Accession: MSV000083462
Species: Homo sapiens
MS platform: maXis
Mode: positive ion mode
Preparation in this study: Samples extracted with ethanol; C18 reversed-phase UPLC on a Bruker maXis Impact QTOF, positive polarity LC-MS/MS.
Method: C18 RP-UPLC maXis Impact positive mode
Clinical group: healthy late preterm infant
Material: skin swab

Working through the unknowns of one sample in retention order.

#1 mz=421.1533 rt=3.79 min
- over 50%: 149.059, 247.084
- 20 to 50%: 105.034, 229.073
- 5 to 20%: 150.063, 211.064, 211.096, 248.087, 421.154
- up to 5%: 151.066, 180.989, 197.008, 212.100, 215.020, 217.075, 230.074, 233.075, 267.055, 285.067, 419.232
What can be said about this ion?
Formula candidates: C19H25N4O5S+, score 0.10.

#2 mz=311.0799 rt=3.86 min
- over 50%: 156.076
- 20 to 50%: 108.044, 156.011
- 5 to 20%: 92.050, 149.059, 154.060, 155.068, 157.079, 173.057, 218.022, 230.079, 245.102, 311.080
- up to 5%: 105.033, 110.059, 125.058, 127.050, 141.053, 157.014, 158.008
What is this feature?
[M+H]+ of C12H14N4O4S, probably Sulfadimethoxine, COc1cc(NS(=O)(=O)c2ccc(N)cc2)nc(OC)n1. Class: Benzene and substituted derivatives.
Candidates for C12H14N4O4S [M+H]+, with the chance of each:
- Sulfadimethoxine, COc1cc(NS(=O)(=O)c2ccc(N)cc2)nc(OC)n1, p=0.79
- sulphamoprine, COc1cc(OC)nc(NS(=O)(=O)c2ccc(N)cc2)n1, p=0.09
- Sulfadoxine, COc1ncnc(NS(=O)(=O)c2ccc(N)cc2)c1OC, p=0.05
- something else, p=0.07

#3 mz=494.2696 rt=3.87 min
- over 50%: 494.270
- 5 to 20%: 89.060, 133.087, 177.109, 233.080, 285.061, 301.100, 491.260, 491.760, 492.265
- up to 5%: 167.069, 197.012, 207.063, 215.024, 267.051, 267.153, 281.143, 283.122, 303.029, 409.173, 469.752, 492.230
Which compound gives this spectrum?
Best ion formula, uncertain: C24H41NNaO8+. Another ion of the same compound would help confirm this.

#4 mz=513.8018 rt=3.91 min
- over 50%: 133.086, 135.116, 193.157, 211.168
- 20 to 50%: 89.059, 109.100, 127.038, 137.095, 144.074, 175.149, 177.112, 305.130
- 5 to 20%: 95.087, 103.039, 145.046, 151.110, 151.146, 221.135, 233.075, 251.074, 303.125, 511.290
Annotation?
Small ions: 103.039 C4H7O3+, 95.087 C7H11+, 89.059 C4H9O2+. Often a marker: 89.059 (polyethylene glycol unit); isomers are possible.

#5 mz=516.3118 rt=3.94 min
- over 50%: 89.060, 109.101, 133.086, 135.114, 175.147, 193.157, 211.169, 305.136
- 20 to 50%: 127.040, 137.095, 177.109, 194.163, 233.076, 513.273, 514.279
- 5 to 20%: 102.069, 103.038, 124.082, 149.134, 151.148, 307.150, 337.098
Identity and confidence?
Best ion formula, uncertain: C26H46NO9+. A better scan would help confirm this.

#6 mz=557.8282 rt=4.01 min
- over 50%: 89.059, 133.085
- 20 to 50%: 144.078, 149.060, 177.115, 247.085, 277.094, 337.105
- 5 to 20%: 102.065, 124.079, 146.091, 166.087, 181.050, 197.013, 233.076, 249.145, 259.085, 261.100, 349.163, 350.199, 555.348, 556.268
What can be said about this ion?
Small ions: 146.091 C5H12N3O2+, 89.059 C4H9O2+. Often a marker: 89.059 (polyethylene glycol unit); isomers are possible.

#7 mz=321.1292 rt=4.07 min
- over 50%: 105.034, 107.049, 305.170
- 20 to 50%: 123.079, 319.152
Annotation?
Ion C15H22NaO6+, likely [M+Na]+ of C15H22O6; structure open. Class: Benzene and substituted derivatives. A better scan would help confirm this.
Candidates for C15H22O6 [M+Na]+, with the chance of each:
- 2-[2-[2-(2-hydroxyethoxy)ethoxy]ethoxy]ethyl benzoate, O=C(OCCOCCOCCOCCO)c1ccccc1, p=0.41
- something else, p=0.59

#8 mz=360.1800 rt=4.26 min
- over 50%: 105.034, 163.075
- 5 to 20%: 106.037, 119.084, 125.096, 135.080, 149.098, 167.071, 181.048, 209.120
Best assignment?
Main product ions: 167.071 C9H11O3+, 163.075 C10H11O2+, 105.034 C7H5O+. [M+NH4]+ of C20H22O5; best candidate, uncertain: Di(propylene glycol) dibenzoate, CC(COCC(C)OC(=O)c1ccccc1)OC(=O)c1ccccc1. Class: Benzene and substituted derivatives.
Candidates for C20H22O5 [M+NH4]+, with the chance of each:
- Di(propylene glycol) dibenzoate, CC(COCC(C)OC(=O)c1ccccc1)OC(=O)c1ccccc1, p=0.61
- 2-(2-benzoyloxypropoxy)propyl benzoate, CC(COC(=O)c1ccccc1)OCC(C)OC(=O)c1ccccc1, p=0.14
- 2-(1-benzoyloxypropan-2-yloxy)propyl benzoate, CC(COC(=O)c1ccccc1)OC(C)COC(=O)c1ccccc1, p=0.06
- 3-(3-benzoyloxypropoxy)propyl benzoate, O=C(OCCCOCCCOC(=O)c1ccccc1)c1ccccc1, p=0.04
- something else, p=0.15

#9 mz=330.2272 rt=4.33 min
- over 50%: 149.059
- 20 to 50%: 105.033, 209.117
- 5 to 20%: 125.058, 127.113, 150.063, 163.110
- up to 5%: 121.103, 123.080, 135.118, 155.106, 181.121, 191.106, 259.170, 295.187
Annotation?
Ion C17H32NO5+, likely [M+NH4]+ of C17H28O5; structure open. A better scan would help confirm this.

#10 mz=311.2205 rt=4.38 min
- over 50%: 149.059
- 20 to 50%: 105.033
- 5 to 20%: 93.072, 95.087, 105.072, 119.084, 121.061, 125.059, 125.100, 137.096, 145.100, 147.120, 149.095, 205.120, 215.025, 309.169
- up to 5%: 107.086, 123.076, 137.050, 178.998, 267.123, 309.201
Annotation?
Ion C18H31O4+, likely [M+H]+ of C18H30O4; structure open.

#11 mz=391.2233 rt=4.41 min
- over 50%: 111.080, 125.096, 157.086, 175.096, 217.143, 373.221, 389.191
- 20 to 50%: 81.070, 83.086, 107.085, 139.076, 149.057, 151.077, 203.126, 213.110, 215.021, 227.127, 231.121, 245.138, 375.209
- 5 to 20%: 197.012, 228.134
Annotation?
Small ions: 83.086 C6H11+.

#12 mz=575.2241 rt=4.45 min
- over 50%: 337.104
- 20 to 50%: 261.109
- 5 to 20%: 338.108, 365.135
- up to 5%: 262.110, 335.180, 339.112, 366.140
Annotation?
Best ion formula, uncertain: C31H36NaO9+.

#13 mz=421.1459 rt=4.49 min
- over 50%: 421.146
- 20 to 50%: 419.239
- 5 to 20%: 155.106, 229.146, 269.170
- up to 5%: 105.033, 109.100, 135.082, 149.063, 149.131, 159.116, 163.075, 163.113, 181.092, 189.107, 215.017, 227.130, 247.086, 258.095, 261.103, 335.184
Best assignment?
Best ion formula, uncertain: C19H26NaO9+. A better scan would help confirm this.

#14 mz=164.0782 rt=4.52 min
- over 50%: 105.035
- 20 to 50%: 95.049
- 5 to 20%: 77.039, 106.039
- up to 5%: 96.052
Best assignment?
Composition C10H11O2+; not identified further. The selected precursor is its M+1 isotope peak.

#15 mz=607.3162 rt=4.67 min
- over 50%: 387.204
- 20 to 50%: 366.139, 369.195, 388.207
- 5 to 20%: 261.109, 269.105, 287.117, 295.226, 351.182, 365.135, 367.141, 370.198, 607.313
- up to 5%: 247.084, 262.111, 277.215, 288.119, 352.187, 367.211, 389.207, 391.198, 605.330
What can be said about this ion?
Best ion formula, uncertain: C33H43N4O7+. A better scan would help confirm this.

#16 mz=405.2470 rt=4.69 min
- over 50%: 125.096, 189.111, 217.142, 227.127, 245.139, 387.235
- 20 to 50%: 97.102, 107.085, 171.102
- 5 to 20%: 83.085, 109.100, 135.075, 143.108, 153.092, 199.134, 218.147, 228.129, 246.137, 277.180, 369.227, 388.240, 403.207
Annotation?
Best ion formula, uncertain: C20H37O8+.

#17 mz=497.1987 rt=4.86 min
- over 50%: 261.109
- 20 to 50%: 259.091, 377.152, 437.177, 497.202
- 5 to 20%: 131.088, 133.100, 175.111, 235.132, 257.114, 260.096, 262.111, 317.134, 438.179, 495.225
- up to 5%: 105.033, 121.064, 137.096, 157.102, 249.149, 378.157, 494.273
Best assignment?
Likely metal adduct ion.

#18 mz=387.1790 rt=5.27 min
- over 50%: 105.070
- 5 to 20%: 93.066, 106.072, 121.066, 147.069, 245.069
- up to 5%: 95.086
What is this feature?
[M+H]+ of C22H26O6; best candidate, uncertain: Cc1ccc(C2OC3COC(c4ccc(C)cc4)OC3C(C(O)CO)O2)cc1.
Candidates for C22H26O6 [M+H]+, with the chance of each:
- Cc1ccc(C2OC3COC(c4ccc(C)cc4)OC3C(C(O)CO)O2)cc1, p=0.64
- Cc1ccccc1C1OC2COC(c3ccccc3C)OC2C(C(O)CO)O1, p=0.03
- something else, p=0.33

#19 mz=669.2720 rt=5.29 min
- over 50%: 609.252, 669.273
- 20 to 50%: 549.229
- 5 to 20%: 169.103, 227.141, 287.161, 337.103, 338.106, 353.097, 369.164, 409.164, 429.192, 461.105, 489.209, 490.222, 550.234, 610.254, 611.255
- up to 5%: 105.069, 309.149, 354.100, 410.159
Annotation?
Best ion formula, uncertain: C30H46NaO15+.

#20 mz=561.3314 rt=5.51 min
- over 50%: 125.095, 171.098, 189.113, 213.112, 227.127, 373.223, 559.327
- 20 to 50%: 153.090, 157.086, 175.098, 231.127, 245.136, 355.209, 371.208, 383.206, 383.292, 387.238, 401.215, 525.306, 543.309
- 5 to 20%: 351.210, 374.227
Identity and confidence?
Best ion formula, uncertain: C28H49O11+.

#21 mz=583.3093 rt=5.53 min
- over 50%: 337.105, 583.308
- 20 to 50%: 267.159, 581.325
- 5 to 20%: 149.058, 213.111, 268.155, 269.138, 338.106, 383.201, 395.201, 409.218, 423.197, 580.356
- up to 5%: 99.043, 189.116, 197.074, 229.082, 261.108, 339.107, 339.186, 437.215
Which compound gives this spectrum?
Best ion formula, uncertain: C28H48NaO11+. A better scan would help confirm this.

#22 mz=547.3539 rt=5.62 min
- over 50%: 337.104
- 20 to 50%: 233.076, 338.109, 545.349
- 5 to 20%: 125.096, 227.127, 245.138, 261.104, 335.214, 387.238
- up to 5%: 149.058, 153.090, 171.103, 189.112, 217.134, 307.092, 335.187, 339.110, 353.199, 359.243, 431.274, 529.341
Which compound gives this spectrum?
Best ion formula, uncertain: C28H51O10+. A better scan would help confirm this. Some main peaks are unassigned, so the spectrum may be mixed.
